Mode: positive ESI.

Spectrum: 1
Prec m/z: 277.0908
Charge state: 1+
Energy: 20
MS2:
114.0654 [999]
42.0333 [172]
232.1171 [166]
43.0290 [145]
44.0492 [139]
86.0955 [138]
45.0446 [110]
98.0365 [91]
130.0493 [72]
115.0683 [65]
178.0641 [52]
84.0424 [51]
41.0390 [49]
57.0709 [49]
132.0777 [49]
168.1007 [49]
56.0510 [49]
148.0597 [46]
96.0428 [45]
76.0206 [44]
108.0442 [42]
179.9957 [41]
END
Ion formula probably C12H13N4O4+. This scan alone may not settle the call. (p = 0.78). It comes off at 1.6 min.
Peak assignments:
  41.0390 C3H5+
  42.0333 C2H4N+
  44.0492 C2H6N+
  108.0442 C6H6NO+
  114.0654 C4H8N3O+
  130.0493 C5H8NO3+

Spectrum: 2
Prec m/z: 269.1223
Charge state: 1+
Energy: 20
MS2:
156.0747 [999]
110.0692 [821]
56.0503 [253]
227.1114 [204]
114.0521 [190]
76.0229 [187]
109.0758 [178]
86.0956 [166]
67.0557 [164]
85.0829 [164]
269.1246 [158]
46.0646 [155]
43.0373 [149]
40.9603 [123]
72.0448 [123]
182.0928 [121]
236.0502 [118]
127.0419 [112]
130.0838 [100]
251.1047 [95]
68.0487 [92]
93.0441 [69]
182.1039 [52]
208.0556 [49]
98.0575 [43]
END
[M+H]+ of C11H16N4O4; a weak lead is N-Acetyl-L-carnosine, CC(=O)NCCC(=O)NC(Cc1cnc[nH]1)C(=O)O or something close to it. Class: Carboxylic acids and derivatives. (p = 0.57). It comes off at 1.6 min.
Ranked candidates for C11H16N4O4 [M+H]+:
  N-Acetyl-L-carnosine, CC(=O)NCCC(=O)NC(Cc1cnc[nH]1)C(=O)O, p=0.41
  not listed, p=0.59
Peak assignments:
  46.0646 C2H8N+
  68.0487 C4H6N+
  72.0448 C3H6NO+
  86.0956 C5H12N+
  93.0441 C5H5N2+
  109.0758 C6H9N2+
  156.0747 C6H10N3O2+
  227.1114 C9H15N4O3+
  269.1246 C11H17N4O4+ precursor

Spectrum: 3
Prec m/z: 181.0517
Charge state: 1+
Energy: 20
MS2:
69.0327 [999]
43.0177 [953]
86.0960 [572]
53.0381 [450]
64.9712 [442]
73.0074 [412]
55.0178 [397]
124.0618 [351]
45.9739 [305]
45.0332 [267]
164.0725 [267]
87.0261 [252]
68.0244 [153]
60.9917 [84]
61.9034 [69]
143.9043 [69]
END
By mass alone: 53.0381 C4H5+, 45.0332 C2H5O+, 43.0177 C2H3O+. It comes off at 1.6 min.

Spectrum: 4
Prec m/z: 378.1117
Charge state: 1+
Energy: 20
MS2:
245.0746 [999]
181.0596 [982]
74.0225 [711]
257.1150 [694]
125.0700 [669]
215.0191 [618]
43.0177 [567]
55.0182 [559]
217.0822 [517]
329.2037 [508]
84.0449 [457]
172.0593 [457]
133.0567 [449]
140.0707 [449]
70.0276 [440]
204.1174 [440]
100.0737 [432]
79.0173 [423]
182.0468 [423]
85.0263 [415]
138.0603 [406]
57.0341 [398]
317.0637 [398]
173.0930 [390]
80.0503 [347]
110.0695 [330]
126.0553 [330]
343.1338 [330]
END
By mass alone: 172.0593 C7H10NO4+, 125.0700 C6H9N2O+, 79.0173 C5H3O+, 43.0177 C2H3O+. It comes off at 1.6 min.

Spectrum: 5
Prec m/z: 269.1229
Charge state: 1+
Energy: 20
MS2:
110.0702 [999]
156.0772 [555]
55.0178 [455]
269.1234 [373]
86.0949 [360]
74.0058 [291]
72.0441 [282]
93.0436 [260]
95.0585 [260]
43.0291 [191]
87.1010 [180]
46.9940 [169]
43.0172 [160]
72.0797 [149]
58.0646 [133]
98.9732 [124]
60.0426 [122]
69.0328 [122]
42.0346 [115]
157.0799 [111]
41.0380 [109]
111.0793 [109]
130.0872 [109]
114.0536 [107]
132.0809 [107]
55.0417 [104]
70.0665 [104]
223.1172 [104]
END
Tentatively N-Acetyl-L-carnosine, CC(=O)NCCC(=O)NC(Cc1cnc[nH]1)C(=O)O (C11H16N4O4, [M+H]+). This scan alone may not settle the call. (p = 0.69). It comes off at 1.6 min.
Ranked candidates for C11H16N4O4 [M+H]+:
  N-Acetyl-L-carnosine, CC(=O)NCCC(=O)NC(Cc1cnc[nH]1)C(=O)O, p=0.69
  not listed, p=0.31
Peak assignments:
  41.0380 C3H5+
  43.0172 C2H3O+
  55.0178 C3H3O+
  58.0646 C3H8N+
  69.0328 C4H5O+
  72.0441 C3H6NO+
  72.0797 C4H10N+
  86.0949 C5H12N+
  93.0436 C5H5N2+
  110.0702 C5H8N3+
  111.0793 C7H11O+
  114.0536 C5H8NO2+
  223.1172 C10H15N4O2+
  269.1234 C11H17N4O4+ precursor

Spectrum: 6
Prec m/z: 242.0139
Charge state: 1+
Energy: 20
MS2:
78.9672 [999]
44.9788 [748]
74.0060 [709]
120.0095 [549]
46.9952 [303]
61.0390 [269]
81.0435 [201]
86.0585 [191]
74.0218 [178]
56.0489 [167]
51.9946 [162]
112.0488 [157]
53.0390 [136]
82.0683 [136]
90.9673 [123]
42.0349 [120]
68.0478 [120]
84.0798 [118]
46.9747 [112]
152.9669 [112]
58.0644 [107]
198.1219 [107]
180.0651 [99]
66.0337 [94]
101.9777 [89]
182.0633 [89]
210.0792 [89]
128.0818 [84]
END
Likely formula C6H11NO5S2 ([M+H]+, ion C6H12NO5S2+). Class: Carboxylic acids and derivatives. This scan alone may not settle the call. (p = 0.85). It comes off at 1.6 min.
Ranked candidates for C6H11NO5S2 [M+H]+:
  3-Mercaptolactate-cysteine disulfide, NC(CSSCC(O)C(=O)O)C(=O)O, p=0.27
  not listed, p=0.73
Peak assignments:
  44.9788 CHS+
  46.9952 CH3S+
  51.9946 C3O+•
  53.0390 C4H5+
  56.0489 C3H6N+
  58.0644 C3H8N+
  66.0337 C4H4N+
  74.0060 C2H4NS+
  78.9672 CH3S2+
  84.0798 C5H10N+
  86.0585 C4H8NO+
  90.9673 C2H3S2+
  152.9669 C3H5O3S2+

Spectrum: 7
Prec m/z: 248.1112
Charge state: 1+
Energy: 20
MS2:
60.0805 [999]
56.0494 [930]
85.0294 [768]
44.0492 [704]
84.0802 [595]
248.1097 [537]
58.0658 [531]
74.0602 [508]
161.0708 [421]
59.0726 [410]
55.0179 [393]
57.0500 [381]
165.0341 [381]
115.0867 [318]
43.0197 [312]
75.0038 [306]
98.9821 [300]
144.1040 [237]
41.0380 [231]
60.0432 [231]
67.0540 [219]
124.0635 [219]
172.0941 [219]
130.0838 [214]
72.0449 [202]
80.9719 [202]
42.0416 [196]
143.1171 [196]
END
Ion formula probably C10H18NO6+. This scan alone may not settle the call. It comes off at 1.6 min.

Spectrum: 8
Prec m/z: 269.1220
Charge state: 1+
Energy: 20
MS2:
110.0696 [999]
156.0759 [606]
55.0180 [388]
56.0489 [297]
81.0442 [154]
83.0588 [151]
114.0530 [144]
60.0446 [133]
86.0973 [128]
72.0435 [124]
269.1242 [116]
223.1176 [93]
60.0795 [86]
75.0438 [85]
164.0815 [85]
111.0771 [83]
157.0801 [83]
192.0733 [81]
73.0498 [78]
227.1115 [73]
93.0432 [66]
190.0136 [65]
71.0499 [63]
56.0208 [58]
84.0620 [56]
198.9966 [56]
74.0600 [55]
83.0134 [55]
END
Tentatively N-Acetyl-L-carnosine, CC(=O)NCCC(=O)NC(Cc1cnc[nH]1)C(=O)O (C11H16N4O4, [M+H]+). Class: Peptidomimetics. (p = 0.58). It comes off at 1.6 min.
Ranked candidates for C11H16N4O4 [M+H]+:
  N-Acetyl-L-carnosine, CC(=O)NCCC(=O)NC(Cc1cnc[nH]1)C(=O)O, p=0.58
  not listed, p=0.42
Peak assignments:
  55.0180 C3H3O+
  56.0489 C3H6N+
  60.0446 C2H6NO+
  60.0795 C3H10N+
  72.0435 C3H6NO+
  74.0600 C3H8NO+
  75.0438 C3H7O2+
  81.0442 C4H5N2+
  83.0588 C4H7N2+
  93.0432 C5H5N2+
  110.0696 C5H8N3+
  156.0759 C6H10N3O2+
  164.0815 C8H10N3O+
  223.1176 C10H15N4O2+
  227.1115 C9H15N4O3+
  269.1242 C11H17N4O4+ precursor

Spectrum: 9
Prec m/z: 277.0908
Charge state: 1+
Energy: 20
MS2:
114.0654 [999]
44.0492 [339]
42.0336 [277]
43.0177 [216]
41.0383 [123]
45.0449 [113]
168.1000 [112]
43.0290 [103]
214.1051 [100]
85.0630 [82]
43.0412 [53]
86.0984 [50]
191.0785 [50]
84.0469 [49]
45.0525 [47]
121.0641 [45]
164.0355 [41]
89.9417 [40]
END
Ion formula probably C12H13N4O4+. This scan alone may not settle the call. (p = 0.78). It comes off at 1.6 min.
Peak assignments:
  41.0383 C3H5+
  42.0336 C2H4N+
  43.0177 C2H3O+
  44.0492 C2H6N+
  114.0654 C4H8N3O+
  121.0641 C8H9O+

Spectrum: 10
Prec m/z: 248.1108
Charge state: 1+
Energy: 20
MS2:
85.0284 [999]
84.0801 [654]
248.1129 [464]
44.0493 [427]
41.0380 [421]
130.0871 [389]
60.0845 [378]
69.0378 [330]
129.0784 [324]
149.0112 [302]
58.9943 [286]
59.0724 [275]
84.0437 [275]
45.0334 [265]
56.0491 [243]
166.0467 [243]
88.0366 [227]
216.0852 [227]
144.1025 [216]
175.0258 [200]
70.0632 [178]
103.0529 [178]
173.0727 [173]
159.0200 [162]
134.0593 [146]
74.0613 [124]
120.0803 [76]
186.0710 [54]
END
Ion formula probably C10H18NO6+. (p = 0.81). It comes off at 1.6 min.
Ranked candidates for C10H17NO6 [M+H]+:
  Malonylcarnitine, C[N+](C)(C)CC(CC(=O)[O-])OC(=O)CC(=O)O, p=0.43
  not listed, p=0.57
Peak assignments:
  41.0380 C3H5+
  44.0493 C2H6N+
  45.0334 C2H5O+
  56.0491 C3H6N+
  84.0437 C4H6NO+
  84.0801 C5H10N+
  85.0284 C4H5O2+
  103.0529 C8H7+
  120.0803 C8H10N+
  134.0593 C8H8NO+
  216.0852 C9H14NO5+
  248.1129 C10H18NO6+ precursor

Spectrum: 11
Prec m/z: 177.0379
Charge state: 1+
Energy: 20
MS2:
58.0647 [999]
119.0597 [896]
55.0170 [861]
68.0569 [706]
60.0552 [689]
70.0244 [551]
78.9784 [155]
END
Ion formula C6H9O6+; adduct and structure open. This scan alone may not settle the call. Much of the strong signal is not assigned to this ion. It comes off at 1.7 min.

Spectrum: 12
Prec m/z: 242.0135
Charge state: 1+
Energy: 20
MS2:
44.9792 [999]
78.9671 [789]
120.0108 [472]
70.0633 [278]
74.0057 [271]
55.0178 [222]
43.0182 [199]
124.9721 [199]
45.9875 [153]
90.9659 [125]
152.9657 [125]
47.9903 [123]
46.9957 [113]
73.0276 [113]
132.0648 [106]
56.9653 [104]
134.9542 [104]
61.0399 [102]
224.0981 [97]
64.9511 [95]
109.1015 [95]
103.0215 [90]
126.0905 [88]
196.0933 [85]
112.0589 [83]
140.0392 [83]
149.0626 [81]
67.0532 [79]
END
Likely formula C6H11NO5S2 ([M+H]+, ion C6H12NO5S2+). Class: Carboxylic acids and derivatives. This scan alone may not settle the call. (p = 0.87). It comes off at 1.7 min.
Ranked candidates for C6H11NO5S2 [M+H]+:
  3-Mercaptolactate-cysteine disulfide, NC(CSSCC(O)C(=O)O)C(=O)O, p=0.27
  not listed, p=0.73
Peak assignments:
  43.0182 C2H3O+
  44.9792 CHS+
  55.0178 C3H3O+
  64.9511 HS2+
  67.0532 C5H7+
  73.0276 C3H5O2+
  74.0057 C2H4NS+
  78.9671 CH3S2+
  90.9659 C2H3S2+
  120.0108 C3H6NO2S+
  124.9721 C2H5O2S2+
  132.0648 C5H10NO3+
  152.9657 C3H5O3S2+

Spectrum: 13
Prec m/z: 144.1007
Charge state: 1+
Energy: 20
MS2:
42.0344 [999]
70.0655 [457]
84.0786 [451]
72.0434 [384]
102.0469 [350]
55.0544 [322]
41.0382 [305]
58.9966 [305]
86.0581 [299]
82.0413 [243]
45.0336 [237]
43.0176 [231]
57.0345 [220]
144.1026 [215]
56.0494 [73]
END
Ion formula probably C7H14NO2+. (p = 0.79). It comes off at 1.7 min.
Peak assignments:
  41.0382 C3H5+
  42.0344 C2H4N+
  43.0176 C2H3O+
  45.0336 C2H5O+
  55.0544 C4H7+
  56.0494 C3H6N+
  70.0655 C4H8N+
  72.0434 C3H6NO+

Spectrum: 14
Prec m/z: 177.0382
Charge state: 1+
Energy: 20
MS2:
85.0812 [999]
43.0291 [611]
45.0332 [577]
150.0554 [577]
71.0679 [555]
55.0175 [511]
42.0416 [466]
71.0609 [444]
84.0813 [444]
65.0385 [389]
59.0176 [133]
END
By mass alone: 65.0385 C5H5+, 55.0175 C3H3O+, 45.0332 C2H5O+. It comes off at 1.7 min.

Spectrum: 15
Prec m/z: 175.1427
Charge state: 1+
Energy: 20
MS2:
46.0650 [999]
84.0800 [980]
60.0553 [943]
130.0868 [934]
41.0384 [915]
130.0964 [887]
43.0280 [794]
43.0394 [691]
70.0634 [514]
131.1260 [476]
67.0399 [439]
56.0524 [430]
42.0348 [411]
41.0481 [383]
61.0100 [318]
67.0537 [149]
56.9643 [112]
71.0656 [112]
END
Ion formula probably C8H19N2O2+. May be an in-source fragment. Much of the strong signal is not assigned to this ion. It comes off at 1.7 min.

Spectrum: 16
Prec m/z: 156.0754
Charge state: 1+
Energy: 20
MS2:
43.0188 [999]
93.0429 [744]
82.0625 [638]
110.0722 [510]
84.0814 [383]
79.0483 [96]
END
Ion formula probably C6H10N3O2+. It comes off at 1.7 min.

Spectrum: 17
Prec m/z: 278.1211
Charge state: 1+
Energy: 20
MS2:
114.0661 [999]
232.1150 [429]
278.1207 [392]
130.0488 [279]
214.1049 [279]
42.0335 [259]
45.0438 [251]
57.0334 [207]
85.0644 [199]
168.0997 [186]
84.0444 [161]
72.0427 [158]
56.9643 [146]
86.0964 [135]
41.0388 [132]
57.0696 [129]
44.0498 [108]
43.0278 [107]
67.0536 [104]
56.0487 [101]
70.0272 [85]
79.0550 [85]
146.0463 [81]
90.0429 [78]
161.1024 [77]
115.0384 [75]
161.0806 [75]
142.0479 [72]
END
Likely formula C11H19NO7 ([M+H]+, ion C11H20NO7+). Class: Carboxylic acids and derivatives. This scan alone may not settle the call. (p = 0.92). It comes off at 1.7 min.
Peak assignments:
  41.0388 C3H5+
  42.0335 C2H4N+
  44.0498 C2H6N+
  56.0487 C3H6N+
  57.0334 C3H5O+
  57.0696 C4H9+
  67.0536 C5H7+
  70.0272 C3H4NO+
  84.0444 C4H6NO+
  85.0644 C5H9O+
  86.0964 C5H12N+
  115.0384 C5H7O3+
  130.0488 C5H8NO3+
  142.0479 C6H8NO3+
  161.0806 C7H13O4+
  214.1049 C10H16NO4+
  278.1207 C11H20NO7+ precursor

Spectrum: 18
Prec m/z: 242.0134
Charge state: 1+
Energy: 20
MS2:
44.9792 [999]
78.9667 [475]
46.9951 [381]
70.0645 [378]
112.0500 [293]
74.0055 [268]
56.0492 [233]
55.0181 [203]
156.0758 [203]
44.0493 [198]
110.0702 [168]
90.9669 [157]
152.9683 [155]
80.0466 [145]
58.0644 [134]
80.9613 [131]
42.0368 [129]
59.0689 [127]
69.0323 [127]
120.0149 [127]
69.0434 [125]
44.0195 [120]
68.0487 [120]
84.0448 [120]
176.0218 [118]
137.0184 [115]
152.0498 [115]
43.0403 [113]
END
Likely formula C6H11NO5S2 ([M+H]+, ion C6H12NO5S2+). Class: Carboxylic acids and derivatives. This scan alone may not settle the call. (p = 0.89). It comes off at 1.7 min.
Ranked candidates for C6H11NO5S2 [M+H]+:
  3-Mercaptolactate-cysteine disulfide, NC(CSSCC(O)C(=O)O)C(=O)O, p=0.27
  not listed, p=0.73
Peak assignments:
  44.0493 C2H6N+
  44.9792 CHS+
  46.9951 CH3S+
  55.0181 C3H3O+
  56.0492 C3H6N+
  58.0644 C3H8N+
  68.0487 C4H6N+
  69.0323 C4H5O+
  70.0645 C4H8N+
  74.0055 C2H4NS+
  78.9667 CH3S2+
  90.9669 C2H3S2+

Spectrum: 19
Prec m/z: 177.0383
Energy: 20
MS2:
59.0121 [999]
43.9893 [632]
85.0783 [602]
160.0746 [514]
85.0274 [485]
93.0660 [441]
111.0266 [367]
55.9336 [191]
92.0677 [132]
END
Ion formula C6H9O6+; adduct and structure open. This scan alone may not settle the call. Much of the strong signal is not assigned to this ion. It comes off at 1.7 min.

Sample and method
Sample origin: Homo sapiens
Instrument: Bruker TIMS tof MS
Study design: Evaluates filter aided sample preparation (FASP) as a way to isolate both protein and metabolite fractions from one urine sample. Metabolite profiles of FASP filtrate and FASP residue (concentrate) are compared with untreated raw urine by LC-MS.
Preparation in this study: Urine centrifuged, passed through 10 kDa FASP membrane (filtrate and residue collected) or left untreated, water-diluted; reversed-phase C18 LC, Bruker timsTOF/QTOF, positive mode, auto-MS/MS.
Material: urine
Extract: FASP residue (concentrate)
This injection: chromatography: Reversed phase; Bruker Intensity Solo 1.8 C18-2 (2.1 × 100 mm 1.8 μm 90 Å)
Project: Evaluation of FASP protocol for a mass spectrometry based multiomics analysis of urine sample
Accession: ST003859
